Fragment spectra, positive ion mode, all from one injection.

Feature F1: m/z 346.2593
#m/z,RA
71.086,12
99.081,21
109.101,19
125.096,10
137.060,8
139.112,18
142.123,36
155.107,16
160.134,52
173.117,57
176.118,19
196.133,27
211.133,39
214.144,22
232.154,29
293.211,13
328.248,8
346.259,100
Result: C18H36NO5+; most likely C18H35NO5 as [M+H]+. No structure assigned. (p = 0.87). Retention 8.6 min.
Peak assignments: 346.259 = C18H36NO5+ (precursor); 328.248 = C18H34NO4+ (H2O lost); 293.211 = C18H29O3+ (2 H2O + NH3 lost); 232.154 = C11H22NO4+; 214.144 = C11H20NO3+; 173.117 = C9H17O3+; 160.134 = C8H18NO2+; 155.107 = C9H15O2+; 142.123 = C8H16NO+; 139.112 = C9H15O+; 137.060 = C8H9O2+; 125.096 = C8H13O+; 109.101 = C8H13+; 99.081 = C6H11O+; 71.086 = C5H11+

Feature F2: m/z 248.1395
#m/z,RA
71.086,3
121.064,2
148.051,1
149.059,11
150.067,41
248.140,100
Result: Tentatively 3,N4-4-Oxo-(2E)-nonenal-cytosine, CCCCCC(=O)Cc1cnc2cc[nH]c(=O)n12 (C13H17N3O2, [M+H]+). (p = 0.51). Retention 8.7 min.
Peak assignments: 248.140 = C13H18N3O2+ (precursor); 150.067 = C7H8N3O+ (C6H10O lost); 149.059 = C7H7N3O+•; 71.086 = C5H11+
Chance of each structure for C13H17N3O2 [M+H]+: 3,N4-4-Oxo-(2E)-nonenal-cytosine, CCCCCC(=O)Cc1cnc2cc[nH]c(=O)n12 51%; N-(2-oxo-1,3-dihydrobenzimidazol-5-yl)hexanamide, CCCCCC(=O)Nc1ccc2[nH]c(=O)[nH]c2c1 5%; none of these 44%

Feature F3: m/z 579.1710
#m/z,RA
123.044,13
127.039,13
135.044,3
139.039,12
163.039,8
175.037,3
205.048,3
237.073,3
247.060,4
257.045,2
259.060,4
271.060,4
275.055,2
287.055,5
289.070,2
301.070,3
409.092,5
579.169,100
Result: C25H32NaO14+; most likely C25H32O14 as [M+Na]+. No structure assigned. (p = 0.81). Retention 8.2 min.
Peak assignments: 579.169 = C25H32NaO14+ (precursor); 409.092 = C22H17O8+; 287.055 = C15H11O6+; 275.055 = C14H11O6+; 271.060 = C15H11O5+; 259.060 = C14H11O5+; 257.045 = C14H9O5+; 247.060 = C13H11O5+; 237.073 = C10H14NaO5+; 205.048 = C9H10NaO4+; 175.037 = C8H8NaO3+; 163.039 = C9H7O3+; 139.039 = C7H7O3+; 135.044 = C8H7O2+; 127.039 = C6H7O3+; 123.044 = C7H7O2+

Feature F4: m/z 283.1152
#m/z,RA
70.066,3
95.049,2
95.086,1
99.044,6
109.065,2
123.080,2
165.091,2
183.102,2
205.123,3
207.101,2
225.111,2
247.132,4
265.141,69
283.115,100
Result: Best ion formula, uncertain: C12H20NaO6+. This scan alone may not settle the call. Retention 8.4 min.

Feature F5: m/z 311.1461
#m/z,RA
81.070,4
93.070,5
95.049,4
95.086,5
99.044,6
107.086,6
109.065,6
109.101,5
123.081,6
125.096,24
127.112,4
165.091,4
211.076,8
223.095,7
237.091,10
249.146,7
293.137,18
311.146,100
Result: C14H24NaO6+; most likely C14H24O6 as [M+Na]+. No structure assigned. (p = 0.89). Retention 8.6 min.
Peak assignments: 311.146 = C14H24NaO6+ (precursor); 293.137 = C14H22NaO5+ (H2O lost); 249.146 = C13H22NaO3+ (CH2O3 lost); 223.095 = C10H16NaO4+ (C4H8O2 lost); 165.091 = C10H13O2+; 127.112 = C8H15O+; 125.096 = C8H13O+; 123.081 = C8H11O+; 109.101 = C8H13+; 109.065 = C7H9O+; 107.086 = C8H11+; 99.044 = C5H7O2+; 95.086 = C7H11+; 95.049 = C6H7O+; 93.070 = C7H9+; 81.070 = C6H9+

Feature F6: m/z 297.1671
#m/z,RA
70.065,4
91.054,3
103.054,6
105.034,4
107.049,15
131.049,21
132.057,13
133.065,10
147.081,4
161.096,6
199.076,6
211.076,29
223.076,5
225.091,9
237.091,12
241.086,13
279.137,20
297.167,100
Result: Likely calcium adduct ion: CaC14H29N2S+. (p = 0.52). Retention 8.4 min.

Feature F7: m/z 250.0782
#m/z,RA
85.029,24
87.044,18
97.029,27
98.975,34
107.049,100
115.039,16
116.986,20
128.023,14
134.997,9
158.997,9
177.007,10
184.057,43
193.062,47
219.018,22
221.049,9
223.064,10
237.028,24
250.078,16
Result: Low-mass fragments fit 115.039 C5H7O3+, 97.029 C5H5O2+, 87.044 C4H7O2+, 85.029 C4H5O2+. Retention 8.3 min.

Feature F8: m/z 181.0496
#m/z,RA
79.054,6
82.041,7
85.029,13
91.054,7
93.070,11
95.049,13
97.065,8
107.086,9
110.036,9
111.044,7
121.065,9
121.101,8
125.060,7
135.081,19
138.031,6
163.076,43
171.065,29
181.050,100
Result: The ion is C9H9O4+. Possibly formed in the source. (p = 1.00). Retention 8.4 min.
Peak assignments: 181.050 = C9H9O4+ (precursor); 138.031 = C7H6O3+•; 125.060 = C7H9O2+ (C2O2 lost); 111.044 = C6H7O2+ (C3H2O2 lost); 110.036 = C6H6O2+•; 97.065 = C6H9O+ (C3O3 lost); 95.049 = C6H7O+ (C3H2O3 lost); 93.070 = C7H9+ (C2O4 lost); 91.054 = C7H7+ (C2H2O4 lost); 85.029 = C4H5O2+ (C5H4O2 lost); 79.054 = C6H7+

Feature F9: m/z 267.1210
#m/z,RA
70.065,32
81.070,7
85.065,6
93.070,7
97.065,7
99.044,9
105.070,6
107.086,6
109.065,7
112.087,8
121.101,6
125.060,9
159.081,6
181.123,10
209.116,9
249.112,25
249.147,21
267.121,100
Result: Precursor loses H2O to 249.112. Low-mass fragments fit 121.101 C9H13+, 112.087 C5H10N3+, 109.065 C7H9O+, 107.086 C8H11+, 105.070 C8H9+, 99.044 C5H7O2+, 97.065 C6H9O+, 93.070 C7H9+, 85.065 C5H9O+, 81.070 C6H9+, 70.065 C4H8N+. Commonly read as 70.065 (proline immonium), though other structures fit. Retention 8.5 min.

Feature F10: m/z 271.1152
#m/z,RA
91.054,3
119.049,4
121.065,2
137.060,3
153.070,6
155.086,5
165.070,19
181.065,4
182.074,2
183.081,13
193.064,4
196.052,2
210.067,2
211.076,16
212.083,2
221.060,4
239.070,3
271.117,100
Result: Likely calcium adduct ion: CaC11H23N2OS+. (p = 0.51). Retention 8.5 min.

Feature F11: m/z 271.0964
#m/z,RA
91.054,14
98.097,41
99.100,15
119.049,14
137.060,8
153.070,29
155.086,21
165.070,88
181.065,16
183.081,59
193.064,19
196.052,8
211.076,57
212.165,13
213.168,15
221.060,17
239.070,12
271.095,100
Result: Precursor loses CH4O to 239.070, C2H4O2 to 211.076. Low-mass fragments fit 155.086 C12H11+, 98.097 C6H12N+, 91.054 C7H7+. Commonly read as 91.054 (benzyl or tropylium), though other structures fit. Retention 8.4 min.

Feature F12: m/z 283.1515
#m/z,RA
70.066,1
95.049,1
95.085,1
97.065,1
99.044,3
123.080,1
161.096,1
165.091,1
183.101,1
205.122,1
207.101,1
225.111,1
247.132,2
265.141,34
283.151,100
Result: C13H24NaO5+; most likely C13H24O5 as [M+Na]+. No structure assigned. (p = 0.80). Retention 8.3 min.
Peak assignments: 283.151 = C13H24NaO5+ (precursor); 265.141 = C13H22NaO4+ (H2O lost); 99.044 = C5H7O2+

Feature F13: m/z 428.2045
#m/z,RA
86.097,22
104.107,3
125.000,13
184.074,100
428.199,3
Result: A weak lead: LPC 9:1;O2, C17H34NO9P, [M+H]+. (p = 0.60). Retention 8.2 min.
Peak assignments: 184.074 = C5H15NO4P+; 125.000 = C2H6O4P+; 86.097 = C5H12N+

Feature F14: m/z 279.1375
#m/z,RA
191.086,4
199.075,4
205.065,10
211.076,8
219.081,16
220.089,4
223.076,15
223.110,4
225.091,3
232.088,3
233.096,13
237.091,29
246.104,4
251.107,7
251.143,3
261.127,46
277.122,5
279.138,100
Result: C19H19O2+; most likely C19H18O2 as [M+H]+. No structure assigned. (p = 0.79). Retention 8.6 min.
Peak assignments: 279.138 = C19H19O2+ (precursor); 261.127 = C19H17O+ (H2O lost); 251.143 = C18H19O+ (CO lost); 251.107 = C17H15O2+ (C2H4 lost); 237.091 = C16H13O2+ (C3H6 lost); 233.096 = C17H13O+ (C2H6O lost); 225.091 = C15H13O2+ (C4H6 lost); 223.076 = C15H11O2+ (C4H8 lost); 219.081 = C16H11O+ (C3H8O lost); 211.076 = C14H11O2+ (C5H8 lost); 205.065 = C15H9O+ (C4H10O lost); 199.075 = C13H11O2+ (C6H8 lost); 191.086 = C15H11+ (C4H8O2 lost)

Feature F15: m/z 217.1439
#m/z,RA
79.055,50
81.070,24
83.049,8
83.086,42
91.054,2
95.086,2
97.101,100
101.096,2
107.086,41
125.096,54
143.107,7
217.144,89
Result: A weak lead: MG 8:0;O, C11H22O5, [M+H-H2O]+. (p = 0.70). Retention 8.5 min.
Peak assignments: 217.144 = C11H21O4+ (precursor); 143.107 = C8H15O2+ (C3H6O2 lost); 125.096 = C8H13O+ (C3H8O3 lost); 107.086 = C8H11+; 97.101 = C7H13+; 83.086 = C6H11+; 83.049 = C5H7O+; 81.070 = C6H9+; 79.055 = C6H7+

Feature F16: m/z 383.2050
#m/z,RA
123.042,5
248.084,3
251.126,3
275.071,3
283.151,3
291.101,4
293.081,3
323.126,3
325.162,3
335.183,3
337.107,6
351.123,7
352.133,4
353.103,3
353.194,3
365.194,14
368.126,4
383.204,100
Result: Precursor loses H2O to 365.194, CH2O to 353.194. Retention 8.7 min.

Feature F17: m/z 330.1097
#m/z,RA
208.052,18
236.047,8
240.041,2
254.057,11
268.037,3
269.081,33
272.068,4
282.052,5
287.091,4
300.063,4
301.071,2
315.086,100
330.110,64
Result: Formula candidates: C14H21NO6P+, score 0.58. Assuming C14H21NO6P+: fragment formulas: 282.052 C12H13NO5P+, 272.068 C11H15NO5P+, 254.057 C11H13NO4P+, 236.047 C11H11NO3P+. Retention 8.7 min.

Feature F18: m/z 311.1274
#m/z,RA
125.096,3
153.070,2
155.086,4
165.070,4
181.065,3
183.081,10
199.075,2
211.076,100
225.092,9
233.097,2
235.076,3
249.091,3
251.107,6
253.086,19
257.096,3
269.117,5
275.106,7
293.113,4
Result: C19H19O4+; most likely C19H18O4 as [M+H]+. No structure assigned. (p = 0.79). Retention 8.5 min.
Peak assignments: 275.106 = C19H15O2+ (2 H2O lost); 269.117 = C17H17O3+ (C2H2O lost); 253.086 = C16H13O3+ (C3H6O lost); 251.107 = C17H15O2+ (C2H4O2 lost); 225.092 = C15H13O2+ (C4H6O2 lost); 211.076 = C14H11O2+; 183.081 = C13H11O+; 165.070 = C13H9+; 155.086 = C12H11+
Chance of each structure for C19H18O4 [M+H]+: O=C1CCc2ccc(O)c(c2)-c2cc(ccc2O)CCC(=O)C1 (in silico) 11%; O=C1C=CC(O)Cc2ccc(O)c(c2)-c2cc(ccc2O)CC1 6%; none of these 83%

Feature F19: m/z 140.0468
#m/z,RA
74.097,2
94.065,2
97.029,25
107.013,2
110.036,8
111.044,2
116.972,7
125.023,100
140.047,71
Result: Low-mass fragments fit 125.023 C6H5O3+, 97.029 C5H5O2+. Formula candidates: C3H11NO3P+, score 0.14. Retention 8.6 min.

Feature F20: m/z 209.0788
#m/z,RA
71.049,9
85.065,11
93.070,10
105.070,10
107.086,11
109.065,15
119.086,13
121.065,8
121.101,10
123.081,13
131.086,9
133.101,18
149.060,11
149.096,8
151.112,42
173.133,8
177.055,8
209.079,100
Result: Low-mass fragments fit 123.081 C8H11O+, 109.065 C7H9O+, 107.086 C8H11+, 93.070 C7H9+, 85.065 C5H9O+, 71.049 C4H7O+. Retention 8.4 min.

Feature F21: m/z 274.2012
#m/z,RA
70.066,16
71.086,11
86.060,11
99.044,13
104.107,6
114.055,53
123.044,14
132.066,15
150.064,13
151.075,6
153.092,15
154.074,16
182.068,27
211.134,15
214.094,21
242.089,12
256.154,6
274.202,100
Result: Low-mass fragments fit 132.066 C5H10NO3+, 114.055 C5H8NO2+, 104.107 C5H14NO+, 99.044 C5H7O2+, 86.060 C4H8NO+, 71.086 C5H11+, 70.066 C4H8N+. Commonly read as 70.066 (proline immonium), though other structures fit. Retention 8.2 min.

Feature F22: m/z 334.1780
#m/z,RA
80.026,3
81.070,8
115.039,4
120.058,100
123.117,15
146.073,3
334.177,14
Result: C16H29ClNO4+; most likely C16H28ClNO4 as [M+H]+. No structure assigned. (p = 0.77). Retention 8.1 min.
Peak assignments: 334.177 = C16H29ClNO4+ (precursor); 123.117 = C9H15+; 120.058 = C5H11ClN+; 81.070 = C6H9+
Chance of each structure for C16H28ClNO4 [M+H]+: CC1(C)CC(OC(=O)CCCC(=O)O)CC(C)(C)N1CCCl (in silico) 14%; none of these 86%

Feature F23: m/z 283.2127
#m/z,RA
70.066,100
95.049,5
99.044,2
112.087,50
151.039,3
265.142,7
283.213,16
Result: Formula candidates: C14H27N4O2+, score 0.61. If right, neutral C14H26N4O2, [M+H]+. Assuming C14H27N4O2+: fragments: 112.087 C5H10N3+, 95.049 C6H7O+, 70.066 C4H8N+. Retention 8.1 min.

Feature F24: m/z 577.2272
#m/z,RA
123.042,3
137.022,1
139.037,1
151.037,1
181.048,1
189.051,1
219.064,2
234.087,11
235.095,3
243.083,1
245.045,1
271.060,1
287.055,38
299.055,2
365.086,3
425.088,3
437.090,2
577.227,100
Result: Best ion formula, uncertain: C27H38NaO12+. This ion alone may not settle the call. (p = 0.70). Retention 8.6 min.
Peak assignments: 577.227 = C27H38NaO12+ (precursor); 299.055 = C16H11O6+; 287.055 = C15H11O6+; 235.095 = C11H16NaO4+; 234.087 = C11H15NaO4+•; 219.064 = C10H12NaO4+; 123.042 = C5H8NaO2+

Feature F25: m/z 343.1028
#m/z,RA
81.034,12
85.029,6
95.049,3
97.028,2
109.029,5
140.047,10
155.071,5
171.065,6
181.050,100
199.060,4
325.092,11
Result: Tentatively COc1cc(C(=O)OCC2OC(O)C(O)C(O)C2O)cc(OC)c1O or a related isomer (C15H20O10, [M+H-H2O]+). Likely class: Tannins. (p = 0.59). Retention 8.2 min.
Peak assignments: 325.092 = C15H17O8+ (H2O lost); 181.050 = C9H9O4+; 171.065 = C8H11O4+; 155.071 = C8H11O3+; 140.047 = C7H8O3+•; 109.029 = C6H5O2+; 85.029 = C4H5O2+; 81.034 = C5H5O+
Chance of each structure for C15H20O10 [M+H-H2O]+: COc1cc(C(=O)OCC2OC(O)C(O)C(O)C2O)cc(OC)c1O 59%; Benzoic acid + 1O, 2MeO, O-Hex, COc1cc(C(=O)OC2OC(CO)C(O)C(O)C2O)cc(OC)c1O 5%; none of these 36%

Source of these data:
Sample origin: Solanum lycopersicum
MS platform: Q Exactive
Study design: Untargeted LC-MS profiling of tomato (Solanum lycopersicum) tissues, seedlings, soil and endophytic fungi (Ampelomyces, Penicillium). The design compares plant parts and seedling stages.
Extract: methanol-water (1:1)
Material: Skin
Method: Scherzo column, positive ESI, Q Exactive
Title: Tomato Endophyte Positive Mode
Accession: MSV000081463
